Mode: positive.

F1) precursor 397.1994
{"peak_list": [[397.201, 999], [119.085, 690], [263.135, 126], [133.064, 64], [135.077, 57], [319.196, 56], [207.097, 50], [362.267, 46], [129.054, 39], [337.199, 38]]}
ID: Composition C24H29O5+; not identified further. A better scan would help confirm this. (p = 0.91). RT 0.9 min.
Ranked candidates for C24H30O6 [M+H-H2O]+: Dimethyldibenzylidene sorbitol, Cc1ccc(C2OC3COC(c4ccc(C)c(C)c4)OC3C(C(O)CO)O2)cc1C (0.17) | Cc1ccc(C)c(C2OC3COC(c4cc(C)ccc4C)OC3C(C(O)CO)O2)c1 (0.06) | other (0.77)
Peaks: 119.085: C9H11+ | 129.054: C6H9O3+ | 133.064: C9H9O+ | 397.201: C24H29O5+ precursor

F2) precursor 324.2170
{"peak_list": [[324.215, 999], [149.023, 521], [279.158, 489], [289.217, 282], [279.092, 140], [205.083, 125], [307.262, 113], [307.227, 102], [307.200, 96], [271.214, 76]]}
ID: Best ion formula, uncertain: C18H30NO4+. Class: Benzene and substituted derivatives. (p = 0.55). RT 1.3 min.
Peaks: 149.023: C8H5O3+ | 279.158: C16H23O4+ | 324.215: C18H30NO4+ precursor

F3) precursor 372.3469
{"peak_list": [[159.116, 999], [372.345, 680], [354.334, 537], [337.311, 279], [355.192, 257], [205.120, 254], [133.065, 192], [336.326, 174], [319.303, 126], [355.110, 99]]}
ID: Tentatively 2-hexadecanoyloxyethyl-(2-hydroxyethyl)-dimethylazanium, CCCCCCCCCCCCCCCC(=O)OCC[N+](C)(C)CCO or a related isomer (C22H46NO3, [M]+). A better scan would help confirm this. (p = 0.66). RT 1.5 min.
Ranked candidates for C22H46NO3 [M]+: 2-hexadecanoyloxyethyl-(2-hydroxyethyl)-dimethylazanium, CCCCCCCCCCCCCCCC(=O)OCC[N+](C)(C)CCO (0.66) | other (0.34)
Peaks: 159.116: C12H15+ | 336.326: C22H42NO+ | 337.311: C22H41O2+ | 372.345: C22H46NO3+ precursor

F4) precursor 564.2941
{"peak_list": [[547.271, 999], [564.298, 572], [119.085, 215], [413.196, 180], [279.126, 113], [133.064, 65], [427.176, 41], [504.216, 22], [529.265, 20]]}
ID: Best ion formula, uncertain: C33H42NO7+. (p = 0.57). RT 1.6 min.
Peaks: 119.085: C9H11+ | 133.064: C9H9O+ | 279.126: C18H17NO2+• | 413.196: C24H29O6+ | 427.176: C24H27O7+ | 547.271: C33H39O7+ | 564.298: C33H42NO7+ precursor

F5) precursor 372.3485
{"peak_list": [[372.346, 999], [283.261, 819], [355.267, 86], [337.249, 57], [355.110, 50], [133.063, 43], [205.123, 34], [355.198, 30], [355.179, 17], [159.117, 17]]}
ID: Best ion formula, uncertain: C22H46NO3+. A better scan would help confirm this. RT 1.8 min.

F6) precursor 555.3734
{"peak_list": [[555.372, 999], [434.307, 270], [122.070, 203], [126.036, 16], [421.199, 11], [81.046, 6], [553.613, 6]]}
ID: Best ion formula, uncertain: C32H51N4O2S+. Class: Diazines. (p = 0.68). RT 2.2 min.
Ranked candidates for C32H51N4O2S [M]+: CCCCCC=CCC=CCCCCCCCCCC(=O)OCCc1sc[n+](Cc2cnc(C)nc2N)c1C (in silico) (0.11) | CCCCCC=CCC=CCCCCCCCCCC(=O)Nc1nc(C)ncc1C[n+]1csc(CCO)c1C (in silico) (0.04) | other (0.85)
Peaks: 122.070: C6H8N3+ | 126.036: C6H8NS+ | 555.372: C32H51N4O2S+ precursor

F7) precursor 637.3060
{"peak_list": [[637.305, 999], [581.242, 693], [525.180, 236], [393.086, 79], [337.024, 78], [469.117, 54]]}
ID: Best ion formula, uncertain: C33H51O8P2+. Another ion of the same compound would help confirm this. (p = 0.76). RT 2.5 min.
Peaks: 393.086: C15H23O8P2+ | 469.117: C21H27O8P2+ | 525.180: C25H35O8P2+ | 581.242: C29H43O8P2+ | 637.305: C33H51O8P2+ precursor

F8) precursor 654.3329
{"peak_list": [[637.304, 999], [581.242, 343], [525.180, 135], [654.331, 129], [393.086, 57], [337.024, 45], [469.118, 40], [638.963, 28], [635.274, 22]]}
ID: [M+NH4]+ of C33H50O8P2; best candidate, uncertain: CC(C)(C)c1ccc(OP2(=O)OCC3(CO2)COP(=O)(Oc2ccc(C(C)(C)C)cc2C(C)(C)C)OC3)c(C(C)(C)C)c1. (p = 0.63). RT 2.5 min.
Ranked candidates for C33H50O8P2 [M+NH4]+: CC(C)(C)c1ccc(OP2(=O)OCC3(CO2)COP(=O)(Oc2ccc(C(C)(C)C)cc2C(C)(C)C)OC3)c(C(C)(C)C)c1 (0.63) | other (0.37)
Peaks: 393.086: C15H23O8P2+ | 469.118: C21H27O8P2+ | 525.180: C25H35O8P2+ | 581.242: C29H43O8P2+ | 637.304: C33H51O8P2+ | 654.331: C33H54NO8P2+ precursor

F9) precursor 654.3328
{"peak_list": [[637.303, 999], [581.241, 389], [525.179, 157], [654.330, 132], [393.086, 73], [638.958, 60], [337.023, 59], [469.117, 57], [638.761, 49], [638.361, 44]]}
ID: [M+NH4]+ of C33H50O8P2; best candidate, uncertain: CC(C)(C)c1ccc(OP2(=O)OCC3(CO2)COP(=O)(Oc2ccc(C(C)(C)C)cc2C(C)(C)C)OC3)c(C(C)(C)C)c1. (p = 0.63). RT 2.7 min.
Ranked candidates for C33H50O8P2 [M+NH4]+: CC(C)(C)c1ccc(OP2(=O)OCC3(CO2)COP(=O)(Oc2ccc(C(C)(C)C)cc2C(C)(C)C)OC3)c(C(C)(C)C)c1 (0.63) | other (0.37)
Peaks: 337.023: C11H15O8P2+ | 393.086: C15H23O8P2+ | 469.117: C21H27O8P2+ | 525.179: C25H35O8P2+ | 581.241: C29H43O8P2+ | 637.303: C33H51O8P2+ | 654.330: C33H54NO8P2+ precursor

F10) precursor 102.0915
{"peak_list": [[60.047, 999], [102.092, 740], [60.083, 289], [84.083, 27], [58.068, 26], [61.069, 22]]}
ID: Best ion formula, uncertain: C5H12NO+. RT 2.9 min.

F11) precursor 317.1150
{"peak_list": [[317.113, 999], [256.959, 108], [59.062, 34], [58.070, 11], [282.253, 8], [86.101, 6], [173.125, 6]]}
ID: Best ion formula, uncertain: C16H22KO4+. Another ion of the same compound would help confirm this. RT 2.9 min.

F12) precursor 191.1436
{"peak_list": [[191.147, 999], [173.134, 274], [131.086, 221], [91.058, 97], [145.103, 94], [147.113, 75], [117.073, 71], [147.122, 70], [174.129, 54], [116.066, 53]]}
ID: Neutral losses: C2H6O to 145.103. By mass alone: 131.086 C10H11+. RT 3.0 min.

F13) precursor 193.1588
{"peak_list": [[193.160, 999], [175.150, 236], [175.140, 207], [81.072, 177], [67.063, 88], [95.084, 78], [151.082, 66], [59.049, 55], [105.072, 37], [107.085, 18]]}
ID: By mass alone: 107.085 C8H11+, 59.049 C3H7O+. RT 3.0 min.

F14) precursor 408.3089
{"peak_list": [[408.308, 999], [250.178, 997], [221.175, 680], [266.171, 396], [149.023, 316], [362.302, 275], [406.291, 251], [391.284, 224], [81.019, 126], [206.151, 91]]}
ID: Composition C24H42NO4+; not identified further. A better scan would help confirm this. RT 3.0 min.

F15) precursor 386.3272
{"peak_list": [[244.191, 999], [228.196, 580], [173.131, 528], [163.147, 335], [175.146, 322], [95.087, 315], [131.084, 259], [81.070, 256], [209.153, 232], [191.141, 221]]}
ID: Tentative formulas, best first: C22H44NO4+ (score 0.58, explains 72%). Under C22H44NO4+: peaks explained: 244.191 C13H26NO3+, 228.196 C13H26NO2+, 209.153 C13H21O2+, 173.131 C13H17+, 163.147 C12H19+, 131.084 C10H11+, 81.070 C6H9+. RT 3.1 min.

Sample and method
Species: Homo sapiens
Medium: delipidated serum DMEM
Strain: HuH-7 Lok
Method: positive mode QTOF lipidomics
Treatment: oleic acid 200 uM
Material: cultured hepatoma cells
Time: 24 h
Genotype: empty vector control
Dataset: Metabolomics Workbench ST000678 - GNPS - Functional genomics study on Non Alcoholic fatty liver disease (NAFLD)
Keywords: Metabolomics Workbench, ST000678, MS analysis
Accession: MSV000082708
